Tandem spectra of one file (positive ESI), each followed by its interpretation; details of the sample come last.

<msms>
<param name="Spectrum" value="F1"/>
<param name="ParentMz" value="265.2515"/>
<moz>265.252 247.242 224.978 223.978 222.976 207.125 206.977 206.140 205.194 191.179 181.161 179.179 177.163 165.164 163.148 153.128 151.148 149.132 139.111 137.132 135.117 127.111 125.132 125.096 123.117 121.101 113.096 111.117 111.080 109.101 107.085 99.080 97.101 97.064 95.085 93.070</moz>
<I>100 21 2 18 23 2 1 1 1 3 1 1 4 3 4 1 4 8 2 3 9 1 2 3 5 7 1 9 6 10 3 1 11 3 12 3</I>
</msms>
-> Ion formula C18H33O+; adduct and structure open. Estimated probability 1.00. RT = 44.1 min.
Fragment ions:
m/z 93.070 C7H9+
m/z 95.085 C7H11+
m/z 97.064 C6H9O+
m/z 97.101 C7H13+
m/z 99.080 C6H11O+
m/z 107.085 C8H11+
m/z 109.101 C8H13+
m/z 111.080 C7H11O+
m/z 111.117 C8H15+
m/z 121.101 C9H13+
m/z 123.117 C9H15+
m/z 125.096 C8H13O+
m/z 125.132 C9H17+
m/z 127.111 C8H15O+
m/z 135.117 C10H15+
m/z 137.132 C10H17+
m/z 139.111 C9H15O+
m/z 149.132 C11H17+
m/z 151.148 C11H19+
m/z 153.128 C10H17O+
m/z 163.148 C12H19+
m/z 165.164 C12H21+
m/z 177.163 C13H21+
m/z 179.179 C13H23+
m/z 191.179 C14H23+
m/z 247.242 C18H31+
m/z 265.252 precursor

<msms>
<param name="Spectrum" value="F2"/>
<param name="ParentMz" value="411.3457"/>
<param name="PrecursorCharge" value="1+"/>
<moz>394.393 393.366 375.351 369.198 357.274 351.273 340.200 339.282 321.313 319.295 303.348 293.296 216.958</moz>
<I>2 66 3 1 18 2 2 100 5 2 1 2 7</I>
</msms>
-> Tentative composition C25H47O4+. This scan alone may not settle the call. Much of the strong signal is not assigned to this ion. RT = 43.7 min

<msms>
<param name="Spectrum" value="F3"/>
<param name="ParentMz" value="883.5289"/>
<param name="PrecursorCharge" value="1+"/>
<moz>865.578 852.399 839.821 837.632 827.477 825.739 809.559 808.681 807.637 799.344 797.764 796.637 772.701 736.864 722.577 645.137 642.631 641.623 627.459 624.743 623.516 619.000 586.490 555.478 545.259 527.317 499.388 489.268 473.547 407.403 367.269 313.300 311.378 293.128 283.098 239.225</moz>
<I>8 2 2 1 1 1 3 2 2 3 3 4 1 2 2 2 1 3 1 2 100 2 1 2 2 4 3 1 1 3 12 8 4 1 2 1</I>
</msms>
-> Probably PI 38:6, C47H79O13P, as [M+H]+. This scan alone may not settle the call. Estimated probability 0.90. RT = 43.5 min.
Fragment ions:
m/z 367.269 C18H39O7+

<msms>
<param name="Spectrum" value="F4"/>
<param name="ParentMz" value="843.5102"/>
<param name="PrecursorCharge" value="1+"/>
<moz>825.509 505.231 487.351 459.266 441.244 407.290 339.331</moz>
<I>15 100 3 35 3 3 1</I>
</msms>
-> Ion C46H77NaO10P+, likely [M+Na]+ of C46H77O10P; structure open. Likely class: Glycerophospholipids. This scan alone may not settle the call. Estimated probability 0.91. RT = 43.5 min.
Fragment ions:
m/z 505.231 C25H39NaO7P+

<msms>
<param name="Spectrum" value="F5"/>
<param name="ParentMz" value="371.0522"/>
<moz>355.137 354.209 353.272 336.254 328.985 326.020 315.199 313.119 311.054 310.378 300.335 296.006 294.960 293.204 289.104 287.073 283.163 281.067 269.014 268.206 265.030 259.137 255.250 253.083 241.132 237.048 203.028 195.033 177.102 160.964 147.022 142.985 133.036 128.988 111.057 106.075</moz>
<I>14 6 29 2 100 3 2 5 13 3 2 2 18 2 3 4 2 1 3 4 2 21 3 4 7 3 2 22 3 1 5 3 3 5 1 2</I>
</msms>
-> Reads as metal adduct ion. This scan alone may not settle the call. Estimated probability 0.76. RT = 43.4 min

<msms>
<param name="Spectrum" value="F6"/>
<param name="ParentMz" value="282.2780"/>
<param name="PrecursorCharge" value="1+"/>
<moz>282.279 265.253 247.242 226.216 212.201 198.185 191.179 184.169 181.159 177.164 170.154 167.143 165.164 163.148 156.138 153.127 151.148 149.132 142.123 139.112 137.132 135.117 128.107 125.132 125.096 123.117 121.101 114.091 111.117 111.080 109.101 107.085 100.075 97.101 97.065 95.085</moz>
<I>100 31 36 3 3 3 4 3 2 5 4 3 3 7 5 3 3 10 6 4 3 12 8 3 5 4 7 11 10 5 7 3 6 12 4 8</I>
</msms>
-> A weak lead: FA 18:1 amide, C18H35NO, [M+H]+. Estimated probability 0.61. RT = 44.1 min.
Fragment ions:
m/z 95.085 C7H11+
m/z 97.065 C6H9O+
m/z 97.101 C7H13+
m/z 100.075 C5H10NO+
m/z 107.085 C8H11+
m/z 109.101 C8H13+
m/z 111.080 C7H11O+
m/z 111.117 C8H15+
m/z 114.091 C6H12NO+
m/z 121.101 C9H13+
m/z 123.117 C9H15+
m/z 125.096 C8H13O+
m/z 125.132 C9H17+
m/z 128.107 C7H14NO+
m/z 135.117 C10H15+
m/z 137.132 C10H17+
m/z 139.112 C9H15O+
m/z 142.123 C8H16NO+
m/z 149.132 C11H17+
m/z 151.148 C11H19+
m/z 153.127 C10H17O+
m/z 156.138 C9H18NO+
m/z 165.164 C12H21+
m/z 167.143 C11H19O+
m/z 170.154 C10H20NO+
m/z 181.159 C12H21O+
m/z 184.169 C11H22NO+
m/z 198.185 C12H24NO+
m/z 212.201 C13H26NO+
m/z 226.216 C14H28NO+
m/z 247.242 C18H31+
m/z 265.253 C18H33O+
m/z 282.279 precursor

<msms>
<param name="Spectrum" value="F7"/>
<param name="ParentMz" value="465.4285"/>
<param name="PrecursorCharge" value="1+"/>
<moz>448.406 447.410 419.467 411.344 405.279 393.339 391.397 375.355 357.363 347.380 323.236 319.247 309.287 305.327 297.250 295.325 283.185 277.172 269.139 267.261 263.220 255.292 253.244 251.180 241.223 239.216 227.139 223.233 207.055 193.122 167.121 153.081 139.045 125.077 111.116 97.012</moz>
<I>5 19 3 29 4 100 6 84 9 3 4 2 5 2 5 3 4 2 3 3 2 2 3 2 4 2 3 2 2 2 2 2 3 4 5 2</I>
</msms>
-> Tentative composition C30H57O3+. This ion alone may not settle the call. Much of the strong signal is not assigned to this ion. RT = 43.9 min

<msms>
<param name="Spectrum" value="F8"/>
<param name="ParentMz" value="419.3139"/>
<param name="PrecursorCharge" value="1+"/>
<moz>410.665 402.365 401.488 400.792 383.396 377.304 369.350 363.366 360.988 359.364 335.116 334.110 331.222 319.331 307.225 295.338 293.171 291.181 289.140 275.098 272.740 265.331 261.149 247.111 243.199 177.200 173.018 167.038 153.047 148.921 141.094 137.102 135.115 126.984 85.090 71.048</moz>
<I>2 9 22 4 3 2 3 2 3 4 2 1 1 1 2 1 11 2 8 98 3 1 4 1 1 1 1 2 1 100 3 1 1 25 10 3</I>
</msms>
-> Ion formula C26H43O4+; adduct and structure open. This scan alone may not settle the call. Much of the strong signal is not assigned to this ion. RT = 43.6 min

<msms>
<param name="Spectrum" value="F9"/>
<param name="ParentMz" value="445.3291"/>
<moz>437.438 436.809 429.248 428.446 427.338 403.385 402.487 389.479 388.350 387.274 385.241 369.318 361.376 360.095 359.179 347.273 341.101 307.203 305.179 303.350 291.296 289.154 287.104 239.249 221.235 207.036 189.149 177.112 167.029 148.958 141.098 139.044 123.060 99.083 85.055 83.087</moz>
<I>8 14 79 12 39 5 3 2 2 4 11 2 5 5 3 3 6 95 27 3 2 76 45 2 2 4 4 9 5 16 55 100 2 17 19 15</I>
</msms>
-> Tentative composition C28H45O4+. This scan alone may not settle the call. Much of the strong signal is not assigned to this ion. RT = 44.1 min

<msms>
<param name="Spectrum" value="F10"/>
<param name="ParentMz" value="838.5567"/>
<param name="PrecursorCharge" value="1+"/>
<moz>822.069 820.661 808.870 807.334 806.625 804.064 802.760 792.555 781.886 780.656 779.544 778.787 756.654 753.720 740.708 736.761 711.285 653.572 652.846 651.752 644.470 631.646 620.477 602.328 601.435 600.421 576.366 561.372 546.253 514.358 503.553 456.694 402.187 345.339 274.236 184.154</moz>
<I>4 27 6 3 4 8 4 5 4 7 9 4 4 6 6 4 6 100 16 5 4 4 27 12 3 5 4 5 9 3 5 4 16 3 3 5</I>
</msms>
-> Tentative composition C46H81NO10P+. RT = 43.5 min.
Fragment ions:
m/z 402.187 C15H33NO9P+
m/z 503.553 C36H71+
m/z 561.372 C33H54O5P+
m/z 576.366 C29H55NO8P+
m/z 600.421 C29H63NO9P+
m/z 653.572 C40H77O6+
m/z 792.555 C45H79NO8P+

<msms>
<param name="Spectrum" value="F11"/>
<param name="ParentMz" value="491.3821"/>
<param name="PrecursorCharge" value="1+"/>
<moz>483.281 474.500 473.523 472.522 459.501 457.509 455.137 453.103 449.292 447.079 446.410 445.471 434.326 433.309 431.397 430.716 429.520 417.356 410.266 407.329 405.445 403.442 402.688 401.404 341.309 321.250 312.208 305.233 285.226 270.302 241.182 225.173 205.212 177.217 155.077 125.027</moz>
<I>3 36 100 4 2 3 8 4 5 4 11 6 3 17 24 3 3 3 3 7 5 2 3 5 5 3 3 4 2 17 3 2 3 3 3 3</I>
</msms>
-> Tentative composition C29H51N2O4+. This scan alone may not settle the call. RT = 43.7 min

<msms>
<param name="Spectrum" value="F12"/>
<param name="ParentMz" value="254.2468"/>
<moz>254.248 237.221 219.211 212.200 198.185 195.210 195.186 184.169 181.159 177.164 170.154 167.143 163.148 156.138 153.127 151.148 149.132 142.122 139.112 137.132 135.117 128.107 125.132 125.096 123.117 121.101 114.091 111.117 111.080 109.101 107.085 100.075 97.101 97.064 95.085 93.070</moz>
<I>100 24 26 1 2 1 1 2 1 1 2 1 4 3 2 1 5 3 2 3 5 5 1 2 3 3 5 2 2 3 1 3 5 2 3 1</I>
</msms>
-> A weak lead: FA 16:1 amide, C16H31NO, [M+H]+. Estimated probability 0.52. RT = 43.7 min.
Fragment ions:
m/z 95.085 C7H11+
m/z 97.064 C6H9O+
m/z 97.101 C7H13+
m/z 100.075 C5H10NO+
m/z 107.085 C8H11+
m/z 109.101 C8H13+
m/z 111.080 C7H11O+
m/z 111.117 C8H15+
m/z 114.091 C6H12NO+
m/z 121.101 C9H13+
m/z 123.117 C9H15+
m/z 125.096 C8H13O+
m/z 128.107 C7H14NO+
m/z 135.117 C10H15+
m/z 137.132 C10H17+
m/z 139.112 C9H15O+
m/z 142.122 C8H16NO+
m/z 153.127 C10H17O+
m/z 156.138 C9H18NO+
m/z 167.143 C11H19O+
m/z 170.154 C10H20NO+
m/z 177.164 C13H21+
m/z 184.169 C11H22NO+
m/z 198.185 C12H24NO+
m/z 219.211 C16H27+
m/z 237.221 C16H29O+
m/z 254.248 precursor

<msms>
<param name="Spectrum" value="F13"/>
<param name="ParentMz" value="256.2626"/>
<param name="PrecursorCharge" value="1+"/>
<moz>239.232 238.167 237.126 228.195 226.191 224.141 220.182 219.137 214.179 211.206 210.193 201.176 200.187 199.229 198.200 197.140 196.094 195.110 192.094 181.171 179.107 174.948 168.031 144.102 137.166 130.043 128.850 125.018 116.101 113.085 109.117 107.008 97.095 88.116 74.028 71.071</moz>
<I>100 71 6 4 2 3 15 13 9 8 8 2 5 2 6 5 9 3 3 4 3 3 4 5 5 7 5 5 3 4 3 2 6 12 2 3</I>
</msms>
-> Tentative composition C16H34NO+. Much of the strong signal is not assigned to this ion. RT = 44.2 min

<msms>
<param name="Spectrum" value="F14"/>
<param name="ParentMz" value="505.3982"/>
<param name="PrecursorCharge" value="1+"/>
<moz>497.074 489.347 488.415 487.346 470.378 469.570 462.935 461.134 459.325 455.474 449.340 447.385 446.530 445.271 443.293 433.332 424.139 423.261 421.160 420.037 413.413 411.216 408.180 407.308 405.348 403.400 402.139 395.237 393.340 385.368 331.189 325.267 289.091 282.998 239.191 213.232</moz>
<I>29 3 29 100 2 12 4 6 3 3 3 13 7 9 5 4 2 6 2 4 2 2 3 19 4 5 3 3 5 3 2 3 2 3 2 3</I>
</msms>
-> Tentative composition C30H53N2O4+. This scan alone may not settle the call. RT = 43.6 min

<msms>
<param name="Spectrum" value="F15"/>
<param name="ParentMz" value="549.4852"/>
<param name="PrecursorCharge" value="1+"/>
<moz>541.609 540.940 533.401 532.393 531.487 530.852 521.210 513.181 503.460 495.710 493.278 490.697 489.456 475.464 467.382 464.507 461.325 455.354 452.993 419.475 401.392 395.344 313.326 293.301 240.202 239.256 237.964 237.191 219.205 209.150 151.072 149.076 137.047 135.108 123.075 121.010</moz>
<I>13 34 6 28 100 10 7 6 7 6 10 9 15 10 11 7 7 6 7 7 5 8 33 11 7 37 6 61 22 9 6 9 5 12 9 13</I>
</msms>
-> Ion formula C35H65O4+; adduct and structure open. This scan alone may not settle the call. Much of the strong signal is not assigned to this ion. RT = 43.7 min

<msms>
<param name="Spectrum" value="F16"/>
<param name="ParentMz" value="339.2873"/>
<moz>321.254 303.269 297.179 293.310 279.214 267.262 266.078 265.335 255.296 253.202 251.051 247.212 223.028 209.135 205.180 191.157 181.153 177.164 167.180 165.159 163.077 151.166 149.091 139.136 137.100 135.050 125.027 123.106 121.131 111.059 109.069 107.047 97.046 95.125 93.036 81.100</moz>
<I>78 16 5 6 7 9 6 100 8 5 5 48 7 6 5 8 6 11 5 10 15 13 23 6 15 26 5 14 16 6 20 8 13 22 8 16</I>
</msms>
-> Ion formula C21H39O3+; adduct and structure open. This scan alone may not settle the call. Much of the strong signal is not assigned to this ion. RT = 43.9 min

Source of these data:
Organism or sample type: Homo sapiens
MS platform: LTQ Orbitrap Velos
Sample metadata: time: 3 hours; treatment: MERS-CoV delta35 mutant infection; material: Calu-3 2B4 cells; method: lipidomics, positive mode
Data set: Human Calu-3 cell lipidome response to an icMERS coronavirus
